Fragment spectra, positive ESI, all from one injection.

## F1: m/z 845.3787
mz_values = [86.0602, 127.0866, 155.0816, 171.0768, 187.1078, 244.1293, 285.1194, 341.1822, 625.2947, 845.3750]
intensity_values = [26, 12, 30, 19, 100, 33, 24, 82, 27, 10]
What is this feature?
Likely formula C37H52N10O13 ([M+H]+, ion C37H53N10O13+). Retention 99 s.
Annotated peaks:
86.0602 C4H8NO+
171.0768 C7H11N2O3+
187.1078 C8H15N2O3+
244.1293 C10H18N3O4+
285.1194 C11H17N4O5+
341.1822 C15H25N4O5+
625.2947 C26H41N8O10+
845.3750 C37H53N10O13+ precursor
Candidates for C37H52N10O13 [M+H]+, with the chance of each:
CC(NC(=O)C1CCCN1C(=O)CNC(=O)C1CCCN1C(=O)C(CC(N)=O)NC(=O)CNC(=O)C1CC(O)CN1C(=O)C(Cc1ccc(O)cc1)NC(=O)CN)C(=O)O (in silico) 10%
not listed 90%

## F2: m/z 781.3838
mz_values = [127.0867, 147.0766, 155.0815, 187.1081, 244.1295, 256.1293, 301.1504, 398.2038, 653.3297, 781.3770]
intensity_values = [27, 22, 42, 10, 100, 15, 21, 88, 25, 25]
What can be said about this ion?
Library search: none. Formula: undetermined. Low-mass fragments fit 147.0766 C5H11N2O3+. Retention 75 s.

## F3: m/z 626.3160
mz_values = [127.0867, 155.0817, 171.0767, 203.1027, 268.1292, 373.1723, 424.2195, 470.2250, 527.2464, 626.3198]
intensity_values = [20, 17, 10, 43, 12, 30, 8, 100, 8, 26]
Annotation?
Likely formula C27H43N7O10 ([M+H]+, ion C27H44N7O10+). Class: Polypeptides. Retention 61 s.
Annotated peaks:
171.0767 C7H11N2O3+
203.1027 C8H15N2O4+
268.1292 C12H18N3O4+
373.1723 C15H25N4O7+
424.2195 C19H30N5O6+
470.2250 C20H32N5O8+
527.2464 C22H35N6O9+ (C5H9NO lost)
626.3198 C27H44N7O10+ precursor
Candidates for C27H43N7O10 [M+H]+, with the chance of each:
CC(C)C(N)C(=O)NCC(=O)N1CCCC1C(=O)N1CC(O)CC1C(=O)NCC(=O)N1CCCC1C(=O)NC(CO)C(=O)O (in silico) 18%
not listed 82%

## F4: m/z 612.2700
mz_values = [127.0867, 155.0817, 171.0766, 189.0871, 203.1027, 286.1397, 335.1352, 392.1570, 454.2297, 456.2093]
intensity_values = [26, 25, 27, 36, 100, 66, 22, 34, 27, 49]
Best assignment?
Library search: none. Formula: undetermined. Low-mass fragments fit 171.0766 C7H11N2O3+. Retention 51 s.

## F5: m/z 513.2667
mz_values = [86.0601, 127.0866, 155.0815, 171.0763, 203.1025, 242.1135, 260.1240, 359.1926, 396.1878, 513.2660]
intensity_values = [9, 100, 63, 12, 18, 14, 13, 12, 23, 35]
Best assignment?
Tentatively CC(C)C(NC(=O)C1CCCN1C(=O)CN)C(=O)NCC(=O)N1CCCC1C(=O)NC(CO)C(=O)O or a related isomer (C22H36N6O8, [M+H]+). Class: Polypeptides. Retention 45 s.
Annotated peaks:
86.0601 C4H8NO+
171.0763 C7H11N2O3+
203.1025 C8H15N2O4+
242.1135 C10H16N3O4+
260.1240 C10H18N3O5+
359.1926 C15H27N4O6+
396.1878 C17H26N5O6+
513.2660 C22H37N6O8+ precursor
Candidates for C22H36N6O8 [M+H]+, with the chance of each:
CC(C)C(NC(=O)C1CCCN1C(=O)CN)C(=O)NCC(=O)N1CCCC1C(=O)NC(CO)C(=O)O 70%
not listed 30%

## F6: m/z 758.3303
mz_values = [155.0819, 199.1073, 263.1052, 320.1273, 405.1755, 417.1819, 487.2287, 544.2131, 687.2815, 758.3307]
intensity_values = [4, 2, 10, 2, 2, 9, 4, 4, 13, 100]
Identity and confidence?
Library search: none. Formula: undetermined. Retention 79 s.

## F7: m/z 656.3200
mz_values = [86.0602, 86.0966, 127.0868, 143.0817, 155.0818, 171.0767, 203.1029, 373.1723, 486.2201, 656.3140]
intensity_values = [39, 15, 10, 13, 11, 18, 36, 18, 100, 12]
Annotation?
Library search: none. Formula: undetermined. Low-mass fragments fit 171.0767 C7H11N2O3+, 143.0817 C6H11N2O2+, 86.0966 C5H12N+, 86.0602 C4H8NO+. Retention 74 s.

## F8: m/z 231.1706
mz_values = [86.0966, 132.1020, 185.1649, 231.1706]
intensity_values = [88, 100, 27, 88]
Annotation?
Likely formula C11H22N2O3 ([M+H]+, ion C11H23N2O3+). Class: Carboxylic acids and derivatives. Retention 73 s.
Annotated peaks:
86.0966 C5H12N+
132.1020 C6H14NO2+ (C5H9NO lost)
185.1649 C10H21N2O+ (CH2O2 lost)
231.1706 C11H23N2O3+ precursor
Candidates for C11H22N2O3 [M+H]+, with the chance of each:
Valylleucine, CC(C)CC(NC(=O)C(N)C(C)C)C(=O)O 25%
ValylIsoleucine, CCC(C)C(NC(=O)C(N)C(C)C)C(=O)O 11%
Leucylvaline, CC(C)CC(N)C(=O)NC(C(=O)O)C(C)C 4%
not listed 60%

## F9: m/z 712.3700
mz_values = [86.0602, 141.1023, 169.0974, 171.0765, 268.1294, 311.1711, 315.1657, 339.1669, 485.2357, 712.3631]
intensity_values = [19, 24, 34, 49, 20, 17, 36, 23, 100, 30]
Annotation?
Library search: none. Formula: undetermined. Low-mass fragments fit 171.0765 C7H11N2O3+, 169.0974 C8H13N2O2+, 141.1023 C7H13N2O+, 86.0602 C4H8NO+. Retention 75 s.

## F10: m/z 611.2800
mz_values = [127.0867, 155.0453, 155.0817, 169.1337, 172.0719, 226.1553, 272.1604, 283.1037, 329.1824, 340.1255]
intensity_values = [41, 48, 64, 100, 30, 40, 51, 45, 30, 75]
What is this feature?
Likely formula C25H38N8O10 ([M+H]+, ion C25H39N8O10+). Retention 66 s.
Annotated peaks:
155.0453 C6H7N2O3+
169.1337 C9H17N2O+
172.0719 C6H10N3O3+
226.1553 C11H20N3O2+
272.1604 C12H22N3O4+
283.1037 C11H15N4O5+
340.1255 C13H18N5O6+

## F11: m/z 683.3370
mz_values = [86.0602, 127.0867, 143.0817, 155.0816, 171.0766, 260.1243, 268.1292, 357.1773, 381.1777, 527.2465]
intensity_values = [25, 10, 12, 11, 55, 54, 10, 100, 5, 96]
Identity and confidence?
Tentative composition C29H47N8O11+. Retention 97 s.
Annotated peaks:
86.0602 C4H8NO+
143.0817 C6H11N2O2+
171.0766 C7H11N2O3+
260.1243 C10H18N3O5+
268.1292 C12H18N3O4+
381.1777 C17H25N4O6+
527.2465 C22H35N6O9+

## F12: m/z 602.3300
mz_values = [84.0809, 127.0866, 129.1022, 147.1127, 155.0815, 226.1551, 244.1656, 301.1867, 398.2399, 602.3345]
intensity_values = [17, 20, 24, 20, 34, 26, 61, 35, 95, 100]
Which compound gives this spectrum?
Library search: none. Formula candidates: C27H49N5O8P+ (score 0.08, explains 97%). Low-mass fragments fit 147.1127 C6H15N2O2+, 129.1022 C6H13N2O+, 84.0809 C5H10N+. Retention 103 s.

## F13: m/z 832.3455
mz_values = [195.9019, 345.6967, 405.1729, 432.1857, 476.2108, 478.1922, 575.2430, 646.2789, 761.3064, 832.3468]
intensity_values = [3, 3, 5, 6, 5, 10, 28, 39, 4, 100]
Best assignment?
Likely formula C34H51N9O14 ([M+Na]+, ion C34H51N9NaO14+). This ion alone may not settle the call. Retention 73 s.
Annotated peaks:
761.3064 C31H46N8NaO13+ (C3H5NO lost)
832.3468 C34H51N9NaO14+ precursor

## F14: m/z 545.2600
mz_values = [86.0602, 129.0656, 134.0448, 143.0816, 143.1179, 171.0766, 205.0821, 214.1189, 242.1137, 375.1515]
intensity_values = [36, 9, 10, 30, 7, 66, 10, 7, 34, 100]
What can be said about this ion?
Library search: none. Formula: undetermined. Low-mass fragments fit 171.0766 C7H11N2O3+, 143.1179 C7H15N2O+, 143.0816 C6H11N2O2+, 129.0656 C5H9N2O2+, 86.0602 C4H8NO+. Retention 69 s.

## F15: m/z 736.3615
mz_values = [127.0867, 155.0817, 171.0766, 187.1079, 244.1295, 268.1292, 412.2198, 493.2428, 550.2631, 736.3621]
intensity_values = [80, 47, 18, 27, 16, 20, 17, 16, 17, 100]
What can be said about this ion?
Likely formula C32H49N9O11 ([M+H]+, ion C32H50N9O11+). Retention 82 s.
Annotated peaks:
171.0766 C7H11N2O3+
187.1079 C8H15N2O3+
244.1295 C10H18N3O4+
268.1292 C12H18N3O4+
736.3621 C32H50N9O11+ precursor
Candidates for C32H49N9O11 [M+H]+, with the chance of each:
CC(NC(=O)C1CCCN1C(=O)CNC(=O)C(C)NC(=O)C1CCCN1C(=O)CNC(=O)C1CC(O)CN1C(=O)C1CCCN1C(=O)CN)C(=O)O (in silico) 16%
not listed 84%

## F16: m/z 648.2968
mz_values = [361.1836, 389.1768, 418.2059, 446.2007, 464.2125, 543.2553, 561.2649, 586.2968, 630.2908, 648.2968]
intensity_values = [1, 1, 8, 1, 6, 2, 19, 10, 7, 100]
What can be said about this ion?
Tentative composition C27H43N7NaO10+. Retention 68 s.
Annotated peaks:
464.2125 C19H31N5NaO7+
561.2649 C24H38N6NaO8+ (C3H5NO2 lost)
586.2968 C26H41N7NaO7+ (CH2O3 lost)
648.2968 C27H43N7NaO10+ precursor

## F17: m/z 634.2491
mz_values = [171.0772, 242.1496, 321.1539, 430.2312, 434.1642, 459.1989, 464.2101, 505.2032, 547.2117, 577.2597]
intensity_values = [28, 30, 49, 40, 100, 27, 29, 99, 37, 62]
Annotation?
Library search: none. Formula: undetermined. Retention 56 s.

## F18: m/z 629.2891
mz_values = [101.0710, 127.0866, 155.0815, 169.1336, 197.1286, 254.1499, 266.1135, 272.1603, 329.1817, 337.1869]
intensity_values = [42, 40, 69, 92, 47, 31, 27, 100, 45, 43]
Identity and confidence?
Likely formula C25H40N8O11 ([M+H]+, ion C25H41N8O11+). Retention 46 s.
Annotated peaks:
101.0710 C4H9N2O+
169.1336 C9H17N2O+
197.1286 C10H17N2O2+
254.1499 C12H20N3O3+
266.1135 C12H16N3O4+
272.1603 C12H22N3O4+
Candidates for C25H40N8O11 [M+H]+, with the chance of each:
CC(C)C(NC(=O)C1CCCN1C(=O)CNC(=O)C(CCC(N)=O)NC(=O)C(CC(=O)O)NC(=O)CN)C(=O)NCC(=O)O (in silico) 17%
not listed 83%

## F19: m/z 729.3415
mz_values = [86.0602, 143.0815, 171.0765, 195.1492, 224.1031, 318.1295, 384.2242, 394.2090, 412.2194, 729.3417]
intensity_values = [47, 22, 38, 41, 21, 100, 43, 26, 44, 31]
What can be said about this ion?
Tentative composition C30H49N8O13+. Retention 102 s.
Annotated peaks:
86.0602 C4H8NO+
143.0815 C6H11N2O2+
171.0765 C7H11N2O3+
195.1492 C11H19N2O+
224.1031 C10H14N3O3+
318.1295 C12H20N3O7+
394.2090 C18H28N5O5+
412.2194 C18H30N5O6+
729.3417 C30H49N8O13+ precursor

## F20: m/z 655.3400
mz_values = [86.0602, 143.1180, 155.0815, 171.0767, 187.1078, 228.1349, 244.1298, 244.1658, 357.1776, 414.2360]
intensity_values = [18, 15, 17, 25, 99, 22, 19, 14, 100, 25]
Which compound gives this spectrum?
Tentative composition C28H47N8O10+. Retention 60 s.
Annotated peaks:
86.0602 C4H8NO+
143.1180 C7H15N2O+
171.0767 C7H11N2O3+
187.1078 C8H15N2O3+
228.1349 C10H18N3O3+
244.1658 C11H22N3O3+

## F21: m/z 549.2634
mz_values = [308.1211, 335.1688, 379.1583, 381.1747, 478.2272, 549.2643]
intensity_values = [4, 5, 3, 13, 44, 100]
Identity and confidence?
Likely formula C23H38N6O8 ([M+Na]+, ion C23H38N6NaO8+). This ion alone may not settle the call. Retention 100 s.
Annotated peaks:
381.1747 C15H26N4NaO6+
478.2272 C20H33N5NaO7+ (C3H5NO lost)
549.2643 C23H38N6NaO8+ precursor

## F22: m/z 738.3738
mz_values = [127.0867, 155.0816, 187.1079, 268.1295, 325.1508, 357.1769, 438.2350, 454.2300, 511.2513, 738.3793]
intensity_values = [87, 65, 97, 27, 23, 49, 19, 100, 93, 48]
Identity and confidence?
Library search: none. Formula: undetermined. Retention 91 s.

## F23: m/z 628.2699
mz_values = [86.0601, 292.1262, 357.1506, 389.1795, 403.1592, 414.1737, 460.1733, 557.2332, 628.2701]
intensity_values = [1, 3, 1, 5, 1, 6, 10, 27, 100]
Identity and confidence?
Tentative composition C27H39N7NaO9+. Retention 104 s.
Annotated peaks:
86.0601 C4H8NO+
403.1592 C17H24N4NaO6+
557.2332 C24H34N6NaO8+ (C3H5NO lost)
628.2701 C27H39N7NaO9+ precursor
Candidates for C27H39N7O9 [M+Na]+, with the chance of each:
CC(NC(=O)C1CCCN1C(=O)CNC(=O)C1CCCN1C(=O)C1CCCN1C(=O)CNC(=O)C1CCC(=O)N1)C(=O)O (in silico) 16%
not listed 84%

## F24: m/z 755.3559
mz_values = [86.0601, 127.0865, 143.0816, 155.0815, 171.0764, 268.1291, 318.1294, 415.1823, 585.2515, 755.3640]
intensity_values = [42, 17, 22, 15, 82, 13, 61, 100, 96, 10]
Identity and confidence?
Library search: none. Formula candidates: C31H55N4O17+ (score 0.47, explains 98%). Low-mass fragments fit 171.0764 C7H11N2O3+, 143.0816 C6H11N2O2+, 86.0601 C4H8NO+. Retention 103 s.

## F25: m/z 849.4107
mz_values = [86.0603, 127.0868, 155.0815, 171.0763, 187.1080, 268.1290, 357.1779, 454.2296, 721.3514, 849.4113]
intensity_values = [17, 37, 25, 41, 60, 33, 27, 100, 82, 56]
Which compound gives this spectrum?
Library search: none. Formula: undetermined. Low-mass fragments fit 171.0763 C7H11N2O3+, 86.0603 C4H8NO+. Retention 96 s.

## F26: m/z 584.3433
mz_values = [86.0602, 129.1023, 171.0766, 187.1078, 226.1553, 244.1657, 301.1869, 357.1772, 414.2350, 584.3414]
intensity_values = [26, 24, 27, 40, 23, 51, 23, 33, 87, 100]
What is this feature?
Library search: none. Formula: undetermined. Low-mass fragments fit 171.0766 C7H11N2O3+, 129.1023 C6H13N2O+, 86.0602 C4H8NO+. Retention 48 s.

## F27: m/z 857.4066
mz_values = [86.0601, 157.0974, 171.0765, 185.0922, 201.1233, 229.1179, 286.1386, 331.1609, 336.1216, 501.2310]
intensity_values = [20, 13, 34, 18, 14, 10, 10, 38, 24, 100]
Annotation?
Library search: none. Formula: undetermined. Low-mass fragments fit 171.0765 C7H11N2O3+, 157.0974 C7H13N2O2+, 86.0601 C4H8NO+. Retention 105 s.

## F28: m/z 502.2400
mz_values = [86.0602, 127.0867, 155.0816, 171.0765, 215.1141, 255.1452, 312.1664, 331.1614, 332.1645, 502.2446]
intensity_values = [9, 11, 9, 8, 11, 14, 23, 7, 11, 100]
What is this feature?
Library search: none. Formula: undetermined. Low-mass fragments fit 171.0765 C7H11N2O3+, 86.0602 C4H8NO+. Retention 85 s.

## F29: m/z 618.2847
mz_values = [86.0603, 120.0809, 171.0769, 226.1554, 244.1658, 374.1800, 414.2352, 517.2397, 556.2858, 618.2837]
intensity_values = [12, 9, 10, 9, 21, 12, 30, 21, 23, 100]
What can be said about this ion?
Likely formula C26H41N7O9 ([M+Na]+, ion C26H41N7NaO9+). Class: Polypeptides. This ion alone may not settle the call. Retention 62 s.
Annotated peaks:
86.0603 C4H8NO+
120.0809 C8H10N+
171.0769 C7H11N2O3+
226.1554 C11H20N3O2+
244.1658 C11H22N3O3+
556.2858 C25H39N7NaO6+ (CH2O3 lost)
618.2837 C26H41N7NaO9+ precursor

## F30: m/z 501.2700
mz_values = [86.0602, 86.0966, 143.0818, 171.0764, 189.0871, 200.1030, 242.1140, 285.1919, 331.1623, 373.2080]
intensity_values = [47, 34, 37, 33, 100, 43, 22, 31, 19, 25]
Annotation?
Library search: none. Formula: undetermined. Low-mass fragments fit 171.0764 C7H11N2O3+, 143.0818 C6H11N2O2+, 86.0966 C5H12N+, 86.0602 C4H8NO+. Retention 77 s.

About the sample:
Source: Bacillus
Mass spectrometer: Q Exactive
Preparation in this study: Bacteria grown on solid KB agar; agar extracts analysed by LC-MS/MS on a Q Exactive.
Time: 48 h
Data set: Pseud Bac interaction
Tags: Bacterial interactions
Accession: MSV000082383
